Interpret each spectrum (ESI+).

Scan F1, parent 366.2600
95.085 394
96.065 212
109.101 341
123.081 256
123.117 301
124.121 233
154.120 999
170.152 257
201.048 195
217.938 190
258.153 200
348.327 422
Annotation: Fragments with one fitting formula: 123.117 C9H15+, 123.081 C8H11O+, 109.101 C8H13+, 95.085 C7H11+. No formula scored well. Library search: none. Eluted at 4754 s.

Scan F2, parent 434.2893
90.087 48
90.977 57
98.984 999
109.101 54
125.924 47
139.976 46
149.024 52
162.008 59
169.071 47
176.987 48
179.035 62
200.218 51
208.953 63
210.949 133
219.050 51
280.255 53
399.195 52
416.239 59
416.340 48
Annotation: Ion formula probably C25H40NO5+. A better scan would help confirm this. Much of the strong signal is not assigned to this ion. Eluted at 4797 s.

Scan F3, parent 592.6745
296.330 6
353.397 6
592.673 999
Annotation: Ion formula probably C41H86N+. Eluted at 4796 s.

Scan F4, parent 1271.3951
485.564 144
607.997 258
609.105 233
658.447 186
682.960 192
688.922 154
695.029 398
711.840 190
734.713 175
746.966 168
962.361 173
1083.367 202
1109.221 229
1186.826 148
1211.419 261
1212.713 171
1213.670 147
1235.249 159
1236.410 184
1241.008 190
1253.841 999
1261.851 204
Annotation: Ion formula probably C58H72NaO30+. Eluted at 4769 s.

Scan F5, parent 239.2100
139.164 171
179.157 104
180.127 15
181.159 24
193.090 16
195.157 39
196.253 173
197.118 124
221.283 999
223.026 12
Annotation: The ion is C14H27N2O+. A better scan would help confirm this. Much of the strong signal is not assigned to this ion. Eluted at 4780 s.

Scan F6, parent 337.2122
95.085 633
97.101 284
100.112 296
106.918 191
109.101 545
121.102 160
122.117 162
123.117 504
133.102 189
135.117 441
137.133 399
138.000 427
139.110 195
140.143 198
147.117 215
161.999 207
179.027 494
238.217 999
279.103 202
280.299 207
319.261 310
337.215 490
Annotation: Fragments with one fitting formula: 147.117 C11H15+, 140.143 C9H18N+, 137.133 C10H17+, 135.117 C10H15+, 133.102 C10H13+, 123.117 C9H15+, 121.102 C9H13+, 109.101 C8H13+, 100.112 C6H14N+, 97.101 C7H13+, 95.085 C7H11+. No formula scored well. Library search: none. Eluted at 4792 s.

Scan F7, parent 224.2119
98.096 128 C6H12N+
100.112 118 C6H14N+
110.096 79 C7H12N+
112.112 81 C7H14N+
113.107 31
124.112 97 C8H14N+
125.107 219 C7H13N2+ (C6H13N lost)
127.123 77 C7H15N2+ (C6H11N lost)
138.128 111 C9H16N+ (C4H10N2 lost)
141.138 72 C8H17N2+ (C5H9N lost)
152.143 102 C10H18N+ (C3H8N2 lost)
153.138 98 C9H17N2+ (C4H9N lost)
155.154 40
164.107 153
164.143 999 C11H18N+ (C2H8N2 lost)
165.139 47 C10H17N2+ (C3H9N lost)
167.118 32
167.154 499 C10H19N2+ (C3H7N lost)
181.170 124 C11H21N2+ (C2H5N lost)
182.117 55
182.154 365
207.185 98 C13H23N2+ (NH3 lost)
Annotation: Ion C13H26N3+, likely [M+H]+ of C13H25N3; structure open. Eluted at 4760 s.
Chance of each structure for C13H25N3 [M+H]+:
  CC(C)C1N2CC3(C)CN1CC(C)(C2)C3N: 11%
  not listed: 89%

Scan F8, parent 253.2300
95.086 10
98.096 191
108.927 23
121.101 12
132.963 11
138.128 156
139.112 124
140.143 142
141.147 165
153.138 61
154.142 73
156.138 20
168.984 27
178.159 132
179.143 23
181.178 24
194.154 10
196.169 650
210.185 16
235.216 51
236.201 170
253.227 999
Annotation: No formula scored well. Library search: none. Eluted at 4760 s.

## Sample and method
Sample origin: Homo sapiens
Acquired on: LTQ Orbitrap Velos
This injection: time: 24 h; method: lipidomics LC-MS/MS positive mode, HSS T3 column, LTQ Orbitrap Velos; treatment: mock infection; material: primary human airway epithelial cells
Title: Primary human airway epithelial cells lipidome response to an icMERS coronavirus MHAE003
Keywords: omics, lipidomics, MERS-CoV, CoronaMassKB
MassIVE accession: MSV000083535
